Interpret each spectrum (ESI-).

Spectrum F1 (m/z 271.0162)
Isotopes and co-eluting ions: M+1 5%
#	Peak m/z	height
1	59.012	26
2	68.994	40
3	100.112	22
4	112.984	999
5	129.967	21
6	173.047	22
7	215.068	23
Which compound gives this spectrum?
Likely inorganic or metal-containing ion. A better scan would help confirm this. Confidence 0.78. Eluted at 34.2 min. Energy setting: 21.5.

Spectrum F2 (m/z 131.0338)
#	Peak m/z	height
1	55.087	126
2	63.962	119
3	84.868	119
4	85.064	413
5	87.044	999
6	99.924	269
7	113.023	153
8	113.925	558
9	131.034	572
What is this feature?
Mass differences fit CO2 to 87.044. The spectrum may be mixed. Eluted at 34.2 min. Energy setting: 21.5.

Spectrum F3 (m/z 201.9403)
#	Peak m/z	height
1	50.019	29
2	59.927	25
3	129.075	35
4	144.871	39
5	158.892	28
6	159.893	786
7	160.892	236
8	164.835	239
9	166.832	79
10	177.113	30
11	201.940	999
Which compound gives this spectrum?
Likely inorganic or metal-containing ion. Confidence 0.80. Eluted at 34.2 min. Energy setting: 21.5.

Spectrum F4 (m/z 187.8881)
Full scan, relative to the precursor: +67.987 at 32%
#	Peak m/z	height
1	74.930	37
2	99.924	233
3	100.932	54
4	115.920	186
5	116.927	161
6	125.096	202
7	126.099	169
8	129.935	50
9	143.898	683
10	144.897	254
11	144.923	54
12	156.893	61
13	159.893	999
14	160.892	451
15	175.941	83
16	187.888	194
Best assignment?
Likely inorganic or metal-containing ion. Confidence 0.80. Eluted at 34.2 min. Energy setting: 21.5.

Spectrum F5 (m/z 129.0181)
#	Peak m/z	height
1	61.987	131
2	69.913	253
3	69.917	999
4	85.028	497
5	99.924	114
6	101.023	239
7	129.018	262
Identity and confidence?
Likely inorganic or metal-containing ion. Confidence 0.80. The spectrum may be mixed. Eluted at 34.2 min. Energy setting: 21.5.

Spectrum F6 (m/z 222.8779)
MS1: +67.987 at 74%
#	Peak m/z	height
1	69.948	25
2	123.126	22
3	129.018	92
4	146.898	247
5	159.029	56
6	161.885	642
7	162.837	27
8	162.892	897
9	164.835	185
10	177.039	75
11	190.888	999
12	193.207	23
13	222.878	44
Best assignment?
Likely inorganic or metal-containing ion. Confidence 0.80. Eluted at 34.2 min. Energy setting: 21.5.

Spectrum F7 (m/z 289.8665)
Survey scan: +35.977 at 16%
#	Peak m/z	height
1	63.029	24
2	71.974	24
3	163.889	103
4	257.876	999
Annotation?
Likely inorganic or metal-containing ion. Confidence 0.65. Eluted at 34.2 min. Energy setting: 21.5.

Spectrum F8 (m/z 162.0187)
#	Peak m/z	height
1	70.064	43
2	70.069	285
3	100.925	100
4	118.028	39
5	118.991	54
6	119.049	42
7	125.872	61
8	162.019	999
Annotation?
Likely inorganic or metal-containing ion. A better scan would help confirm this. Confidence 0.78. Eluted at 34.2 min. Energy setting: 21.5.

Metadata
Organism or sample type: Solanum lycopersicum
Mass spectrometer: Thermo Q Exactive Plus Orbitrap
Study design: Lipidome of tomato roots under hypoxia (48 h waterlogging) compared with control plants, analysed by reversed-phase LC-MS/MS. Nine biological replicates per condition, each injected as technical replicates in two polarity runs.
This injection: method: C30 reversed phase, negative mode; extract: isopropanol/chloroform/methanol lipid extraction; treatment: hypoxia (48 h waterlogging); material: roots; strain: Moneymaker
Study: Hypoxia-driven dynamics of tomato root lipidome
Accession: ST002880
